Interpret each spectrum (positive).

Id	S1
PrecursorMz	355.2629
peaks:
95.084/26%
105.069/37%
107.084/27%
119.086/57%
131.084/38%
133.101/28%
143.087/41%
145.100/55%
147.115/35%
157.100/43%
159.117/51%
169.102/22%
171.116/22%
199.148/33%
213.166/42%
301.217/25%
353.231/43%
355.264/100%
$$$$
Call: Composition C24H35O2+; not identified further. Possibly formed in the source. Observed at 281 s.

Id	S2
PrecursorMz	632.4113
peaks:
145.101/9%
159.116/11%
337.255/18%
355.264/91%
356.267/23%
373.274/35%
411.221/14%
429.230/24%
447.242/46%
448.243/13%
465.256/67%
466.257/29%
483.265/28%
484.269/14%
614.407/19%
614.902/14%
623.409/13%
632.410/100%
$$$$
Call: Small ions: 145.101 C11H13+. Formula: undetermined. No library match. Observed at 301 s.

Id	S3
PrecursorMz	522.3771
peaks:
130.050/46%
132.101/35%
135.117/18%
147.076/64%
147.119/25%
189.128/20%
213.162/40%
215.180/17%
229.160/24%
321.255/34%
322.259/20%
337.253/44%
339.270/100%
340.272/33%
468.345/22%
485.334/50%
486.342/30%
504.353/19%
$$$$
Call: Composition C30H52NO6+; not identified further. A better scan would help confirm this. Much of the strong signal is not assigned to this ion. Observed at 306 s.

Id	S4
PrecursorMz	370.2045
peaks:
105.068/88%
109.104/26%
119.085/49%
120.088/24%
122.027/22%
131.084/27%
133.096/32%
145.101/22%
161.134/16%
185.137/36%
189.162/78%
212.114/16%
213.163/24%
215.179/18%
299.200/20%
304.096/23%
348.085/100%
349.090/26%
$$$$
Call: Small ions: 145.101 C11H13+, 133.096 C5H13N2O2+, 119.085 C9H11+. Formula: undetermined. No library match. Observed at 308 s.

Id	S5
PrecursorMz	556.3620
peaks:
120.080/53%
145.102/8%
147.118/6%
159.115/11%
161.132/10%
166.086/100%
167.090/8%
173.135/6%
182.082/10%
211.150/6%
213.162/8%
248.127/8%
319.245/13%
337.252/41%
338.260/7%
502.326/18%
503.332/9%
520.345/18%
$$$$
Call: [M+H]+ of C33H49NO6; a weak lead is Phe-CA, CC(CCC(=O)NC(Cc1ccccc1)C(=O)O)C1CCC2C3C(O)CC4CC(O)CCC4(C)C3CC(O)C12C or something close to it. A better scan would help confirm this. Observed at 309 s.
Peaks: 120.080 C8H10N+ | 161.132 C12H17+ | 166.086 C9H12NO2+ | 248.127 C14H18NO3+ | 337.252 C24H33O+

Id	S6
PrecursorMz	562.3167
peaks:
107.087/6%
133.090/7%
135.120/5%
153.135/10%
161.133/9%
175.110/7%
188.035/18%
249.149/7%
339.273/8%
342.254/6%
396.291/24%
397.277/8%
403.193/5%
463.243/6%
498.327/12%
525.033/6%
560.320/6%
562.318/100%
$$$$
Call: Tentative composition C29H49NNaO6S+. Likely class: Steroids and steroid derivatives. Observed at 309 s.
Peaks: 161.133 C12H17+ | 175.110 C10H16NaO+ | 342.254 C23H34O2+• | 396.291 C21H43NNaO2S+ | 397.277 C23H41O3S+ | 562.318 C29H49NNaO6S+ precursor

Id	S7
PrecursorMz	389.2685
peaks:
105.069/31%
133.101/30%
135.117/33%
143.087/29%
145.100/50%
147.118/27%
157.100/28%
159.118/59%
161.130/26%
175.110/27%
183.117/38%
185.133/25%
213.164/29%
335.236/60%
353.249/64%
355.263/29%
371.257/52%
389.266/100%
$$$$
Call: Composition C24H37O4+; not identified further. Observed at 310 s.

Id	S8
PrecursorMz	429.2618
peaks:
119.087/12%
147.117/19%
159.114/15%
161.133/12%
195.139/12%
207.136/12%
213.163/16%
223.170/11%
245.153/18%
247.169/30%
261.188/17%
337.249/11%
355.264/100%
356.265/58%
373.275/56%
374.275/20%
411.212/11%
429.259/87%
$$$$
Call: Tentative composition C24H38NaO5+. Observed at 310 s.

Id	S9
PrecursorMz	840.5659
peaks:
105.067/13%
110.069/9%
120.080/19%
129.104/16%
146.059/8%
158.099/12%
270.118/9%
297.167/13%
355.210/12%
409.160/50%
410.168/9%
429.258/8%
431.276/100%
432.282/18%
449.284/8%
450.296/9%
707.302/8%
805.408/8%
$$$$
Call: Small ions: 120.080 C8H10N+. Formula: undetermined. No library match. Observed at 314 s.

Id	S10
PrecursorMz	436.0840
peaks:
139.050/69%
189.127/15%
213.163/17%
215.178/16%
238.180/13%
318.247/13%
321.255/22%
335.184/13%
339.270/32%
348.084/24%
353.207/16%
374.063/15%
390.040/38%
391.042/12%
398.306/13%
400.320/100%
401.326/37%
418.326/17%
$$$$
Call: Tentative composition C23H18NO6S+. A better scan would help confirm this. Much of the strong signal is not assigned to this ion. Observed at 319 s.

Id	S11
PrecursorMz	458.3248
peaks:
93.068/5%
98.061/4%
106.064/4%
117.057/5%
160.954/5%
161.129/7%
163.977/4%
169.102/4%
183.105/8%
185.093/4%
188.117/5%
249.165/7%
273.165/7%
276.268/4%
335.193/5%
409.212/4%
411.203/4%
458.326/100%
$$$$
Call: Composition C26H45NNaO4+; not identified further. Another ion of the same compound would help confirm this. Observed at 322 s.

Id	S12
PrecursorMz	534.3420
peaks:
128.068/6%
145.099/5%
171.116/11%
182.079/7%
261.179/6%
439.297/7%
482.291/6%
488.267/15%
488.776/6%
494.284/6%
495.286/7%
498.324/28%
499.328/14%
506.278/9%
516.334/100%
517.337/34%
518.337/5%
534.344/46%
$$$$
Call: Likely formula C30H47NO7 ([M+H]+, ion C30H48NO7+). Observed at 323 s.

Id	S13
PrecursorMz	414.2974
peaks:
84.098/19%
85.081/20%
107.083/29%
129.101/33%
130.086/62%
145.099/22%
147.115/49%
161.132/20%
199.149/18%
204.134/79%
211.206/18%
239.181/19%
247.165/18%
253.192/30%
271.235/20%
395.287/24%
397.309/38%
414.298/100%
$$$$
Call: Composition C24H41NNaO3+; not identified further. Another ion of the same compound would help confirm this. Observed at 330 s.

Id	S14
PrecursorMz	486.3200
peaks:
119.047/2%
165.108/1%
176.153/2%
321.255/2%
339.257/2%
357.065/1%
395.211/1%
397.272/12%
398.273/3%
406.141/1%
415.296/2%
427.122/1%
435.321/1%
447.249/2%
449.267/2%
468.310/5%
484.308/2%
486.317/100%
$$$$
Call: Composition C27H45NNaO5+; not identified further. Another ion of the same compound would help confirm this. Observed at 333 s.

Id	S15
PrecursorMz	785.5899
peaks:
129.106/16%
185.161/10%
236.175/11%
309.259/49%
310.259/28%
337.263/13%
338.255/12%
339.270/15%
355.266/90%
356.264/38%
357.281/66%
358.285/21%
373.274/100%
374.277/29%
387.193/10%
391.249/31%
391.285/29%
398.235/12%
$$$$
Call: Composition C48H81O8+; not identified further. A better scan would help confirm this. Observed at 340 s.

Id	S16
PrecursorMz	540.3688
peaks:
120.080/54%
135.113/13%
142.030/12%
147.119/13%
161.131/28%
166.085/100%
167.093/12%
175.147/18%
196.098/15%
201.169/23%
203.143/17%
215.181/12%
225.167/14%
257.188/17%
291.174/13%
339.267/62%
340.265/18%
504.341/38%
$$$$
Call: Likely formula C33H49NO5 ([M+H]+, ion C33H50NO5+). A better scan would help confirm this. Observed at 341 s.
Peaks: 120.080 C8H10N+ | 161.131 C12H17+ | 166.085 C9H12NO2+ | 167.093 C9H13NO2+• | 203.143 C14H19O+ | 291.174 C21H23O+ | 339.267 C24H35O+
Candidates for C33H49NO5 [M+H]+, with the chance of each: Phenylalanine conjugated chenodeoxycholic acid, CC(CCC(=O)NC(Cc1ccccc1)C(=O)O)C1CCC2C3C(O)CC4CC(O)CCC4(C)C3CCC12C: 0.19 | Phe-DCA, CC(CCC(=O)NC(Cc1ccccc1)C(=O)O)C1CCC2C3CCC4CC(O)CCC4(C)C3CC(O)C12C: 0.13 | not listed: 0.68

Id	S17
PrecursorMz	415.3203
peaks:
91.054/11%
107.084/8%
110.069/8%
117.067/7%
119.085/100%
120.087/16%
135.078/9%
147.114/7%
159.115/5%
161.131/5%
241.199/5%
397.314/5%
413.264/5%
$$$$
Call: Composition C27H43O3+; not identified further. A better scan would help confirm this. Observed at 343 s.
Peaks: 91.054 C7H7+ | 107.084 C8H11+ | 119.085 C9H11+

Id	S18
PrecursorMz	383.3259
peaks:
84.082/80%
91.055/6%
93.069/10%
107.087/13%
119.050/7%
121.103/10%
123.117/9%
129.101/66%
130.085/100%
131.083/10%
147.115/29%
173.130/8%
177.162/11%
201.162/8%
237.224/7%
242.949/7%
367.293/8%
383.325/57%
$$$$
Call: A weak lead: FA 16:1 amide of lysine, C22H42N2O3, [M+H]+. Observed at 345 s.
Peaks: 123.117 C9H15+ | 129.101 C6H13N2O+ | 130.085 C6H12NO2+ | 383.325 C22H43N2O3+ precursor

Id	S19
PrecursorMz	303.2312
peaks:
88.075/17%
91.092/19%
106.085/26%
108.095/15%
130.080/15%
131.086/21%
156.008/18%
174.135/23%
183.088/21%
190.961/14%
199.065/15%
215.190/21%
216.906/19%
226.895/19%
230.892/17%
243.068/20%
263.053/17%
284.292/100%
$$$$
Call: Tentative composition C20H31O2+. A better scan would help confirm this. Observed at 346 s.

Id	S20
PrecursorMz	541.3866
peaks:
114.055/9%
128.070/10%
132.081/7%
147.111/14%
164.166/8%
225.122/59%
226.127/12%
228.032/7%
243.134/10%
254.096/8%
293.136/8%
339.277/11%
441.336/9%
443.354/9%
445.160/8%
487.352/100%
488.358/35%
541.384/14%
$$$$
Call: Small ions: 132.081 C9H10N+, 128.070 C6H10NO2+, 114.055 C5H8NO2+. Formula: undetermined. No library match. Observed at 352 s.

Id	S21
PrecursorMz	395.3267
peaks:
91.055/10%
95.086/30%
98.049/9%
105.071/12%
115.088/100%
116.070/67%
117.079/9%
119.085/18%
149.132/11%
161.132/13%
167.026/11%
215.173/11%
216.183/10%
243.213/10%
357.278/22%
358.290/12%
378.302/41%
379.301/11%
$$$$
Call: Composition C23H43N2O3+; not identified further. Observed at 355 s.

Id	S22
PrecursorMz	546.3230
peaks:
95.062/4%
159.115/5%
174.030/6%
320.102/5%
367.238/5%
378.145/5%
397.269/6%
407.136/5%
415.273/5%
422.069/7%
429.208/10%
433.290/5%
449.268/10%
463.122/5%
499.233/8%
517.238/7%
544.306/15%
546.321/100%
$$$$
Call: Tentative composition C29H49NNaO5S+. A better scan would help confirm this. Observed at 356 s.

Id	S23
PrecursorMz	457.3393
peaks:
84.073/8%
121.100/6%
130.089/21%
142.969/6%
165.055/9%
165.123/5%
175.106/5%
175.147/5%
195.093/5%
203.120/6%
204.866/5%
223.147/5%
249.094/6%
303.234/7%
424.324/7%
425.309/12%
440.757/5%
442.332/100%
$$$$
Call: Tentative composition C26H46N2NaO3+. Another ion of the same compound would help confirm this. Observed at 370 s.

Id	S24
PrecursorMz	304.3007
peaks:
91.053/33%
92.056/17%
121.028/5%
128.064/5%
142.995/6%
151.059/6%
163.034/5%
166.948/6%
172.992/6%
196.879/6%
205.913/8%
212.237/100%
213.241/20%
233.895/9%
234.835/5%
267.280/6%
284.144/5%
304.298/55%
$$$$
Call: Tentative composition C21H38N+. Likely class: Benzene and substituted derivatives. A better scan would help confirm this. Observed at 371 s.
Peaks: 212.237 C14H30N+ loss of C7H8 | 304.298 C21H38N+ precursor

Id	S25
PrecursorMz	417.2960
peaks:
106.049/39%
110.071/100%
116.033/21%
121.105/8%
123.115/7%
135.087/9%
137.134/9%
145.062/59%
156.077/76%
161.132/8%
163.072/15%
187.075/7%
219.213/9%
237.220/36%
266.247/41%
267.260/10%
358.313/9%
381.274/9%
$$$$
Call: Composition C21H41N2O6+; not identified further. A better scan would help confirm this. Observed at 376 s.

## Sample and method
Species: Mus musculus
MS platform: impact
Study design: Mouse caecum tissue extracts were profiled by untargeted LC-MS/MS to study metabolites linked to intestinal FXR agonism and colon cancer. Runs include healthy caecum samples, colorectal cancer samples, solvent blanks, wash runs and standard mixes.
Sample: method: C18 RP-UHPLC, Bruker Maxis Impact, positive ESI; extract: methanol-water (1:1); material: caecum tissue; health: healthy
Dataset: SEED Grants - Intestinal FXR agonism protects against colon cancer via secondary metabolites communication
Tags: SEED Grants, Mouse, GNPS, Metabolomics
Accession: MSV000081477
